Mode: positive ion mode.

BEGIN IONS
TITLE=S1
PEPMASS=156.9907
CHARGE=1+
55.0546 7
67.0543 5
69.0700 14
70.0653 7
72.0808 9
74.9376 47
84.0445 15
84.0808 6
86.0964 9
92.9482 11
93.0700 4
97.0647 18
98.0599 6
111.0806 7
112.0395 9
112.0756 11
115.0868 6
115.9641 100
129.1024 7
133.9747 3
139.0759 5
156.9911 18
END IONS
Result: Likely inorganic or metal-containing ion. (p = 0.80). Retention 3.2 min.

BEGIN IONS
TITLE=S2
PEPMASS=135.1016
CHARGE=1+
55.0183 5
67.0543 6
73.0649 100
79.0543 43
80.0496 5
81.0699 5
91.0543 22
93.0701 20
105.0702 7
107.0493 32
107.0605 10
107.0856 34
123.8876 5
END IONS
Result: Small ions: 73.0649 C4H9O+. Retention 2.3 min.

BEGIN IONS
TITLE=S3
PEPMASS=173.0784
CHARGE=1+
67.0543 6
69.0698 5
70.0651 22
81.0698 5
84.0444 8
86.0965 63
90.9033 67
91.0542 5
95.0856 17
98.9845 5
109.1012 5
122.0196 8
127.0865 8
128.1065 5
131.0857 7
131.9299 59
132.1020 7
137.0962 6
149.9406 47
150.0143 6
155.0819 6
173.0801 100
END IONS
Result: Small ions: 127.0865 C6H11N2O+, 70.0651 C4H8N+. Retention 3.1 min.

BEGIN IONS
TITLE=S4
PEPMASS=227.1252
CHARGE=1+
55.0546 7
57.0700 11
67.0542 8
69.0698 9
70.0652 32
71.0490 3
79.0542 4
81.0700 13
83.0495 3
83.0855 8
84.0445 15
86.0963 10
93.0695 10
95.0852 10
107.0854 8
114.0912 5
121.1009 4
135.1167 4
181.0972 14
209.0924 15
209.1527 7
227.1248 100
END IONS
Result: Tentatively Creatinine, CN1CC(=O)NC1=N (C4H7N3O, [2M+H]+). Another ion of the same compound would help confirm this. (p = 0.59). Retention 2.7 min.
Peaks: 227.1248 = precursor; 86.0963 = C5H12N+; 84.0445 = C4H6NO+; 71.0490 = C4H7O+; 70.0652 = C4H8N+; 57.0700 = C4H9+; 55.0546 = C4H7+

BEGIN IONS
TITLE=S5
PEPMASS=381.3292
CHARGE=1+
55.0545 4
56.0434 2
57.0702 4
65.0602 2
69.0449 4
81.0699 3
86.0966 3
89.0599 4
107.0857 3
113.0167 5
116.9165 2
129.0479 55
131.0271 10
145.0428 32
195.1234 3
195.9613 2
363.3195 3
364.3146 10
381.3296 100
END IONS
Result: Small ions: 107.0857 C8H11+, 89.0599 C4H9O2+, 81.0699 C6H9+, 69.0449 C3H5N2+, 57.0702 C4H9+, 55.0545 C4H7+. Retention 3.1 min.

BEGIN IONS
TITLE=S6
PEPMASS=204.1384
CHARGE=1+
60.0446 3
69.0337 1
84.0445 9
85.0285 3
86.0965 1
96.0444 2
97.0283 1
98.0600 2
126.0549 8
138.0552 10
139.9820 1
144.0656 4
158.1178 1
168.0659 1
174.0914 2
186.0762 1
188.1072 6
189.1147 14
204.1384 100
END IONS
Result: Ion formula probably C13H18NO+. (p = 0.51). Retention 3.0 min.
Peaks: 204.1384 = precursor; 189.1147 = C12H15NO+•; 188.1072 = C12H14NO+; 174.0914 = C11H12NO+; 98.0600 = C5H8NO+; 96.0444 = C5H6NO+; 86.0965 = C5H12N+; 84.0445 = C4H6NO+; 69.0337 = C4H5O+; 60.0446 = C2H6NO+

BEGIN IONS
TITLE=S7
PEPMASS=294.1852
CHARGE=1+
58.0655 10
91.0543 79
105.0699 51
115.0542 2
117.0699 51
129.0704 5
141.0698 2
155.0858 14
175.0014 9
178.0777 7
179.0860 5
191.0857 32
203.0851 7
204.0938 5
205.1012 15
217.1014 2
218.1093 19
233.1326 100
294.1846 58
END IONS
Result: [M+H]+ of C20H23NO, probably Amitriptylinoxide, C[N+](C)([O-])CCC=C1c2ccccc2CCc2ccccc21. Class: Dibenzocycloheptenes. (p = 0.81). Retention 2.7 min.
Peaks: 294.1846 = precursor; 233.1326 = C18H17+ (piece *CCC=C1c2ccccc2CCc2ccccc21); 218.1093 = C17H14+•; 205.1012 = C16H13+ (piece *C=C1c2ccccc2CCc2ccccc21); 191.0857 = C15H11+; 179.0860 = C14H11+; 155.0858 = C12H11+; 129.0704 = C10H9+; 117.0699 = C9H9+; 105.0699 = C8H9+; 91.0543 = C7H7+ benzyl/tropylium; 58.0655 = C3H8N+ dimethyliminium
Ranked candidates for C20H23NO [M+H]+: Amitriptylinoxide, C[N+](C)([O-])CCC=C1c2ccccc2CCc2ccccc21 81%; not listed 19%

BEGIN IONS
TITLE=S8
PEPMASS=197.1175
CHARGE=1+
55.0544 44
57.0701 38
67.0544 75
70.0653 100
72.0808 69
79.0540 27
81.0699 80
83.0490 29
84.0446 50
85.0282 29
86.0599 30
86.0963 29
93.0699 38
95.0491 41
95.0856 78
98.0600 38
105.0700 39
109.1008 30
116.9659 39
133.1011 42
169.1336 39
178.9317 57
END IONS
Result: Precursor loses CH2O2 + H2O to 133.1011. Small ions: 133.1011 C10H13+, 109.1008 C8H13+, 105.0700 C8H9+, 95.0856 C7H11+, 95.0491 C6H7O+, 93.0699 C7H9+, 86.0963 C5H12N+, 85.0282 C4H5O2+, 83.0490 C5H7O+, 81.0699 C6H9+, 79.0540 C6H7+, 72.0808 C4H10N+, 67.0544 C5H7+, 57.0701 C4H9+, 55.0544 C4H7+. Retention 2.1 min.

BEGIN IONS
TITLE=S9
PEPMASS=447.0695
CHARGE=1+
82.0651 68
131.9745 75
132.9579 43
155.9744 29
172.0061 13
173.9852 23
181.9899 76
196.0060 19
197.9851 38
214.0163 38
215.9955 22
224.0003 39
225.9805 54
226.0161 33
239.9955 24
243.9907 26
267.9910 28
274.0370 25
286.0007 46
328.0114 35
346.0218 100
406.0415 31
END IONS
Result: Precursor loses C8H13NO5 to 243.9907. Small ions: 82.0651 C5H8N+. Retention 2.2 min.

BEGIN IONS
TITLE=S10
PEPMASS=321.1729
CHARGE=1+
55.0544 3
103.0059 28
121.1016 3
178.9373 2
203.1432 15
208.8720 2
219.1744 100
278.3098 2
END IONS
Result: Tentative formulas, best first: C18H26ClN2O+, score 0.64; C17H26N2O2P+, score 0.09. The first would be C18H25ClN2O as [M+H]+. Assuming C18H26ClN2O+: assigned ions: 219.1744 C15H23O+, 203.1432 C14H19O+, 103.0059 C3H4ClN2+. Retention 3.0 min.

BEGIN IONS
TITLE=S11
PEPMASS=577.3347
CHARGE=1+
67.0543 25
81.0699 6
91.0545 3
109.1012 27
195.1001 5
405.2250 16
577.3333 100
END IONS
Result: Small ions: 109.1012 C8H13+, 91.0545 C7H7+, 81.0699 C6H9+, 67.0543 C5H7+. Retention 3.1 min.

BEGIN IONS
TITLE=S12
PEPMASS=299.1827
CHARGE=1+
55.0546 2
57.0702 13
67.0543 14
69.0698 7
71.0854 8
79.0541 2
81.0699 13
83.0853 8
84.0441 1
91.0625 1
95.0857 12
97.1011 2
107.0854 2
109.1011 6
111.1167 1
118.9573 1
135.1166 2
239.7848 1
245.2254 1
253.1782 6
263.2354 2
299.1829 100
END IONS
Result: C14H28NaO5+; most likely C14H28O5 as [M+Na]+. No structure assigned. Another ion of the same compound would help confirm this. (p = 0.76). Retention 2.9 min.
Peaks: 299.1829 = precursor; 253.1782 = C13H26NaO3+; 135.1166 = C10H15+; 111.1167 = C8H15+; 109.1011 = C8H13+; 107.0854 = C8H11+; 97.1011 = C7H13+; 95.0857 = C7H11+; 83.0853 = C6H11+; 81.0699 = C6H9+; 79.0541 = C6H7+; 71.0854 = C5H11+; 69.0698 = C5H9+; 67.0543 = C5H7+; 57.0702 = C4H9+; 55.0546 = C4H7+

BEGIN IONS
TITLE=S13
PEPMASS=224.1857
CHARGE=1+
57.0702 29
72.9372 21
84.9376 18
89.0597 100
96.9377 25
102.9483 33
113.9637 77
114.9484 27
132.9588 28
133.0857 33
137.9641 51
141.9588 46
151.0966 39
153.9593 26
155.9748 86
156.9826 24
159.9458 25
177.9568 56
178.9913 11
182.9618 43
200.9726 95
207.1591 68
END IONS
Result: Ion formula C10H26NO4+; adduct and structure open. This scan alone may not settle the call. Some main peaks are unassigned, so the spectrum may be mixed. Retention 2.5 min.

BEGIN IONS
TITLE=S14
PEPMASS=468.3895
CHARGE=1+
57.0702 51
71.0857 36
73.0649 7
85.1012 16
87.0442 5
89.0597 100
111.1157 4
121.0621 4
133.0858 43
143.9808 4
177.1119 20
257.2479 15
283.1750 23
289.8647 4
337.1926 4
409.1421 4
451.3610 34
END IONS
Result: [M+NH4]+ of C24H50O7; a weak lead is Hexaethylene glycol monododecyl ether, CCCCCCCCCCCCOCCOCCOCCOCCOCCOCCO or something close to it. Class: Organooxygen compounds. (p = 0.56). Retention 3.1 min.
Peaks: 283.1750 = C12H27O7+; 257.2479 = C16H33O2+; 87.0442 = C4H7O2+; 85.1012 = C6H13+; 73.0649 = C4H9O+; 71.0857 = C5H11+; 57.0702 = C4H9+
Ranked candidates for C24H50O7 [M+NH4]+: Hexaethylene glycol monododecyl ether, CCCCCCCCCCCCOCCOCCOCCOCCOCCOCCO 56%; not listed 44%

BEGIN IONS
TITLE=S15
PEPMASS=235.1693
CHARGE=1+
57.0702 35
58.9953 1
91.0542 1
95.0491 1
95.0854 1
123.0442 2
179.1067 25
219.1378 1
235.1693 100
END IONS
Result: [M+H]+ of C15H22O2, probably 3,5-Ditert-butyl-4-hydroxybenzaldehyde, CC(C)(C)c1cc(C=O)cc(C(C)(C)C)c1O. (p = 0.75). Retention 3.0 min.
Peaks: 235.1693 = precursor; 179.1067 = C11H15O2+ (piece *c1cc(C=O)cc(C(C)(C)C)c1O); 123.0442 = C7H7O2+; 57.0702 = C4H9+ (piece *C(C)(C)C)
Ranked candidates for C15H22O2 [M+H]+: 3,5-Ditert-butyl-4-hydroxybenzaldehyde, CC(C)(C)c1cc(C=O)cc(C(C)(C)C)c1O 75%; 3,5-Di-tert-butylsalicylaldehyde, CC(C)(C)c1cc(C=O)c(O)c(C(C)(C)C)c1 6%; not listed 19%

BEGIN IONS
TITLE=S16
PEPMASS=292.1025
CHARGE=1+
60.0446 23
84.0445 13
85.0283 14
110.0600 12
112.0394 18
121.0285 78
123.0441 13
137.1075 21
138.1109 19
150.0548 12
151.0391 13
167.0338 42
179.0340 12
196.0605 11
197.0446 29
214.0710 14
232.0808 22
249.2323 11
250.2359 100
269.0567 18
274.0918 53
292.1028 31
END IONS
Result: Ion formula C11H18NO8+; adduct and structure open. Class: Organooxygen compounds. (p = 1.00). Retention 2.9 min.
Peaks: 292.1028 = precursor; 274.0918 = C11H16NO7+; 232.0808 = C9H14NO6+; 214.0710 = C9H12NO5+; 197.0446 = C9H9O5+; 196.0605 = C9H10NO4+; 179.0340 = C9H7O4+; 167.0338 = C8H7O4+; 151.0391 = C8H7O3+; 150.0548 = C8H8NO2+; 123.0441 = C7H7O2+; 121.0285 = C7H5O2+; 112.0394 = C5H6NO2+; 110.0600 = C6H8NO+; 85.0283 = C4H5O2+; 84.0445 = C4H6NO+; 60.0446 = C2H6NO+

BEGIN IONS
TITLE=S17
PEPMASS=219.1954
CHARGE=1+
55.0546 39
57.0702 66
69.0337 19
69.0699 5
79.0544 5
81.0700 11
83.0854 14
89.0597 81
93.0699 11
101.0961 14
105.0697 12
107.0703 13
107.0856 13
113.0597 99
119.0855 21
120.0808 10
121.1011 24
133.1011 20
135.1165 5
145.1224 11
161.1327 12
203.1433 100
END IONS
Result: C12H27O3+; most likely C12H26O3 as [M+H]+. No structure assigned. (p = 0.99). Retention 2.9 min.
Peaks: 145.1224 = C8H17O2+; 135.1165 = C10H15+; 121.1011 = C9H13+; 107.0856 = C8H11+; 107.0703 = C4H11O3+; 101.0961 = C6H13O+; 93.0699 = C7H9+; 83.0854 = C6H11+; 81.0700 = C6H9+; 79.0544 = C6H7+; 69.0699 = C5H9+; 69.0337 = C4H5O+; 57.0702 = C4H9+; 55.0546 = C4H7+
Ranked candidates for C12H26O3 [M+H]+: 1-[2-(2-butoxyethoxy)ethoxy]butane, CCCCOCCOCCOCCCC 33%; not listed 67%

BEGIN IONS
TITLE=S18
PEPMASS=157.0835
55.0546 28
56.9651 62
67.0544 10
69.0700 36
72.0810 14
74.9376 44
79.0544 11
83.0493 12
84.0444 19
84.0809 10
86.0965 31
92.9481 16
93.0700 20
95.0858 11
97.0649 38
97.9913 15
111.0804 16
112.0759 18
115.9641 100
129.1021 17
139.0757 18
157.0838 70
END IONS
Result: Small ions: 112.0759 C6H10NO+, 84.0809 C5H10N+, 84.0444 C4H6NO+, 83.0493 C5H7O+. Retention 2.3 min.

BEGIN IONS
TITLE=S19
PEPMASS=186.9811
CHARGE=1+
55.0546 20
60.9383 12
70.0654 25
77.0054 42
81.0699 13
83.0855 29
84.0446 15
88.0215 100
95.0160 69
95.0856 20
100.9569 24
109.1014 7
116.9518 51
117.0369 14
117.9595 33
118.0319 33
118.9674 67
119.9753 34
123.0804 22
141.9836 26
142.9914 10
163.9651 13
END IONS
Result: Precursor loses CO2 to 142.9914. Retention 3.1 min.

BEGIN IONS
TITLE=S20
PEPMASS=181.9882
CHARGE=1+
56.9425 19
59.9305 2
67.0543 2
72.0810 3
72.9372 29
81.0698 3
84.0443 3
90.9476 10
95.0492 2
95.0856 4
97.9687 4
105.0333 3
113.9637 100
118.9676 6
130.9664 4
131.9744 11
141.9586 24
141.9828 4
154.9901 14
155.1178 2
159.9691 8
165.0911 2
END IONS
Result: Likely inorganic or metal-containing ion. (p = 0.80). Retention 3.0 min.

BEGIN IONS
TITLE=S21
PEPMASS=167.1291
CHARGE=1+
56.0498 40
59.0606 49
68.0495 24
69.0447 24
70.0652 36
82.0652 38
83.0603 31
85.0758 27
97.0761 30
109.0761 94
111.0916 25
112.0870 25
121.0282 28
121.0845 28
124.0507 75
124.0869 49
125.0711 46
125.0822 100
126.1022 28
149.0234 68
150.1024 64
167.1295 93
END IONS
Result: C8H15N4+; most likely C8H14N4 as [M+H]+. No structure assigned. (p = 0.76). Retention 3.6 min.
Peaks: 167.1295 = precursor; 150.1024 = C8H12N3+; 126.1022 = C6H12N3+; 125.0822 = C5H9N4+; 124.0869 = C6H10N3+; 112.0870 = C5H10N3+; 111.0916 = C6H11N2+; 109.0761 = C6H9N2+; 97.0761 = C5H9N2+; 85.0758 = C4H9N2+; 83.0603 = C4H7N2+; 82.0652 = C5H8N+; 70.0652 = C4H8N+; 69.0447 = C3H5N2+; 68.0495 = C4H6N+; 59.0606 = C2H7N2+; 56.0498 = C3H6N+

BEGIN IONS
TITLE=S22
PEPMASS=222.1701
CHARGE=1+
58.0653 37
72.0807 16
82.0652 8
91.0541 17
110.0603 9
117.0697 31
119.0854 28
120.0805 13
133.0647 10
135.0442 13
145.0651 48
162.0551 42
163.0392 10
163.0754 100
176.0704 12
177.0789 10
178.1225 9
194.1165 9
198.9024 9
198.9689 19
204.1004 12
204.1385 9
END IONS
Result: Small ions: 72.0807 C4H10N+, 58.0653 C3H8N+. Retention 2.3 min.

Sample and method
Instrument: Q Exactive
Sample: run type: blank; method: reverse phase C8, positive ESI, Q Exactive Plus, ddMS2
Data set: Mice GIMap Large-Intestine Positive
